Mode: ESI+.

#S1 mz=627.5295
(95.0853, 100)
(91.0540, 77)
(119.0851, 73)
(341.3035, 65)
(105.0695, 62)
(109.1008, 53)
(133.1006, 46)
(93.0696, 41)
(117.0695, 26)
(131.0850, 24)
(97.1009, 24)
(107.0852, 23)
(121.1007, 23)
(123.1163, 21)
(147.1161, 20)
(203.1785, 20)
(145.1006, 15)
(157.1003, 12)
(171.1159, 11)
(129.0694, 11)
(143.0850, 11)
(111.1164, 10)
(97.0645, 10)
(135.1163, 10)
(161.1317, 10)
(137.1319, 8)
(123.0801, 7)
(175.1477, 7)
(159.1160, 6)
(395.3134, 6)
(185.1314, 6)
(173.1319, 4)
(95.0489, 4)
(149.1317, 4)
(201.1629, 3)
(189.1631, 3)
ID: Best ion formula, uncertain: C41H71O4+. RT 54.3 min.
Fragment ions: m/z 395.3134 C24H43O4+; m/z 341.3035 C21H41O3+; m/z 203.1785 C15H23+; m/z 185.1314 C14H17+; m/z 175.1477 C13H19+; m/z 171.1159 C13H15+; m/z 161.1317 C12H17+; m/z 159.1160 C12H15+; m/z 157.1003 C12H13+; m/z 147.1161 C11H15+; m/z 145.1006 C11H13+; m/z 143.0850 C11H11+; m/z 137.1319 C10H17+; m/z 135.1163 C10H15+; m/z 133.1006 C10H13+; m/z 131.0850 C10H11+; m/z 129.0694 C10H9+; m/z 123.1163 C9H15+; m/z 123.0801 C8H11O+; m/z 121.1007 C9H13+; m/z 119.0851 C9H11+; m/z 117.0695 C9H9+; m/z 111.1164 C8H15+; m/z 109.1008 C8H13+; m/z 107.0852 C8H11+; m/z 105.0695 C8H9+; m/z 97.1009 C7H13+; m/z 97.0645 C6H9O+; m/z 95.0853 C7H11+; m/z 93.0696 C7H9+; m/z 91.0540 C7H7+

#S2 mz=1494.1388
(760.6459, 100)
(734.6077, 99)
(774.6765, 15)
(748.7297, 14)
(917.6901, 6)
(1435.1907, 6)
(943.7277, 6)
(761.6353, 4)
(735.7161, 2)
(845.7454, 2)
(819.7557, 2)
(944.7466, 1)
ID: Best ion formula, uncertain: C80H164N2NaO16P2+. This ion alone may not settle the call. Much of the strong signal is not assigned to this ion. RT 54.6 min.

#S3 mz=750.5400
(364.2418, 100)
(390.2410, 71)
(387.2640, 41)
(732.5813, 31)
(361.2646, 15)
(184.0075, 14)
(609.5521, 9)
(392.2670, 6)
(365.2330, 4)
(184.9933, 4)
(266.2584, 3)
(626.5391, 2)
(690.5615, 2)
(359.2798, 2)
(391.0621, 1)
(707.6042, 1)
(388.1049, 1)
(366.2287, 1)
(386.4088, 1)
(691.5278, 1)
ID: Ion formula C43H77NO7P+; adduct and structure open. A better scan would help confirm this. RT 54.7 min.

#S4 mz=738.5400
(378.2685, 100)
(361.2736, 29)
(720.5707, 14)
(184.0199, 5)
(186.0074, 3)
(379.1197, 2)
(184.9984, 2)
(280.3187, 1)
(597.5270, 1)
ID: Best ion formula, uncertain: C42H77NO7P+. A better scan would help confirm this. RT 54.7 min.

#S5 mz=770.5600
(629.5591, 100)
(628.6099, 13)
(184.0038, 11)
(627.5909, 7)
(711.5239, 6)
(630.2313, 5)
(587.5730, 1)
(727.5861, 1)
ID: Tentatively the lipid PC 33:0 (C41H82NO8P, [M+Na]+). This ion alone may not settle the call. Confidence 0.62. RT 54.9 min.
Fragment ions: m/z 711.5239 C39H77NaO7P+ (C2H5NO lost); m/z 629.5591 C38H78O4P+ (C3H4NNaO4 lost); m/z 627.5909 C39H79O5+ (C2H3NNaO3P lost)

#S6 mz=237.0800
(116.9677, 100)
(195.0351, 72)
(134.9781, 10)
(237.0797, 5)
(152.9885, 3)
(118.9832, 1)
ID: Probably not a sample metabolite as such: calcium adduct ion, CaC8H21O3S+. Confidence 0.93. RT 54.9 min.

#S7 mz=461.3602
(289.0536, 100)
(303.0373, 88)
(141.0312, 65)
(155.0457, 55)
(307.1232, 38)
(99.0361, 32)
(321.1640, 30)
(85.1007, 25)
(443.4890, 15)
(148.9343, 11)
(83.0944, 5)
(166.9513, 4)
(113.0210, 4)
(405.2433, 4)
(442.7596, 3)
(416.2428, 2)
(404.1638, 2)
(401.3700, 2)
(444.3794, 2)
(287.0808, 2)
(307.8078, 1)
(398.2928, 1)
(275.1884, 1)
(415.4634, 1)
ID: Best ion formula, uncertain: C29H49O4+. A better scan would help confirm this. Much of the strong signal is not assigned to this ion. RT 55.0 min.

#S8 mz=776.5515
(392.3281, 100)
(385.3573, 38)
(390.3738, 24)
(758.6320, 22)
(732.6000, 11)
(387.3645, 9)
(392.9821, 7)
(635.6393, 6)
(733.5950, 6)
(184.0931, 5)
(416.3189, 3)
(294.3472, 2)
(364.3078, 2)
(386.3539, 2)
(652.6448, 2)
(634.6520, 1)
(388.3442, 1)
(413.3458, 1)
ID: Ion formula C45H79NO7P+; adduct and structure open. Class: Glycerophospholipids. A better scan would help confirm this. Confidence 0.98. RT 55.1 min.

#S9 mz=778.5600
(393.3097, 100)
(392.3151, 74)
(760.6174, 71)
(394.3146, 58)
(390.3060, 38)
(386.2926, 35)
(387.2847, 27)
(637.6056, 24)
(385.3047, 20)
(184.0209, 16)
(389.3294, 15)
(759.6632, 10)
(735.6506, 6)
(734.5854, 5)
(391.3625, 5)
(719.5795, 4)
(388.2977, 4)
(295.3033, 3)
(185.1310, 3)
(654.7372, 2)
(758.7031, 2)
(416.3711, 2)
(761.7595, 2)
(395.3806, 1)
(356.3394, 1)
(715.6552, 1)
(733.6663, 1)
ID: Best ion formula, uncertain: C45H79NO7P+. What was isolated is the M+2 isotope of that ion. RT 55.2 min.

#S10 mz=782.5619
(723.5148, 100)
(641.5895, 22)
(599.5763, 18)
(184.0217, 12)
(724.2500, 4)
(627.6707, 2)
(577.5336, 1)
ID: Likely the lipid PC 34:1 (C42H82NO8P, [M+Na]+). A better scan would help confirm this. Confidence 0.86. RT 55.4 min.
Fragment ions: m/z 184.0217 C5H7NNaO5+

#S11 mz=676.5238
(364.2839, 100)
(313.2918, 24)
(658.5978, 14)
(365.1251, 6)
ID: Best ion formula, uncertain: C37H75NO7P+. Confidence 0.53. RT 55.4 min.
Fragment ions: m/z 364.2839 C22H38NO3+

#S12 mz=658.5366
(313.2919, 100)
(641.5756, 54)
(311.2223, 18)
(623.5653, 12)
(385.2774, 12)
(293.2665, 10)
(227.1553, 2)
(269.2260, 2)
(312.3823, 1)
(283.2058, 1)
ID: Ion formula C41H72NO5+; adduct and structure open. A better scan would help confirm this. RT 55.6 min.

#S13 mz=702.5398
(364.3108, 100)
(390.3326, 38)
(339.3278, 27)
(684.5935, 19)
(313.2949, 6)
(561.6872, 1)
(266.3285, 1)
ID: Best ion formula, uncertain: C39H77NO7P+. Class: Glycerophospholipids. A better scan would help confirm this. Confidence 0.90. RT 55.6 min.

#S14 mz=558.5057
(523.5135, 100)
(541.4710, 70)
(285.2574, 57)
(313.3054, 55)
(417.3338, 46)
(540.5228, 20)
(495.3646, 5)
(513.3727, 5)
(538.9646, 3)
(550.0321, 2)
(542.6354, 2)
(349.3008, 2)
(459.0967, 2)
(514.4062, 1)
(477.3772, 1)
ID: Best ion formula, uncertain: C33H68NO5+. A better scan would help confirm this. Much of the strong signal is not assigned to this ion. RT 55.6 min.

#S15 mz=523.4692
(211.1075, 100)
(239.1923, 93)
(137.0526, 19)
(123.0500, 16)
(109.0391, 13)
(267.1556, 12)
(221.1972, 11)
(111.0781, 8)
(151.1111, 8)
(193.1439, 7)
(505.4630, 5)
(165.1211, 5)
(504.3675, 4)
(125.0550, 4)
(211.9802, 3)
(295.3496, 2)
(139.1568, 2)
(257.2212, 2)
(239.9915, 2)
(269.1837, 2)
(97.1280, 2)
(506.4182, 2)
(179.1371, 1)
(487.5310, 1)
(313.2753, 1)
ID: Ion formula C33H63O4+; adduct and structure open. A better scan would help confirm this. RT 55.6 min.

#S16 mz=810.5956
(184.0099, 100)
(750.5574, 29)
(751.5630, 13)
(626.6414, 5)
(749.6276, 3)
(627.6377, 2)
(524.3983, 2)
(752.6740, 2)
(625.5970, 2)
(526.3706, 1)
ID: Best ion formula, uncertain: C46H85NO8P+. RT 55.7 min.

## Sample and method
Sample origin: Mus musculus
Acquired on: LTQ Orbitrap Velos
Material: lung
Method: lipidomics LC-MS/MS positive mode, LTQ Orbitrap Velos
Time: 4 days
Data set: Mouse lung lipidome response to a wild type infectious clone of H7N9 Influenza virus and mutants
Tags: omics, lipidomics, H7N9
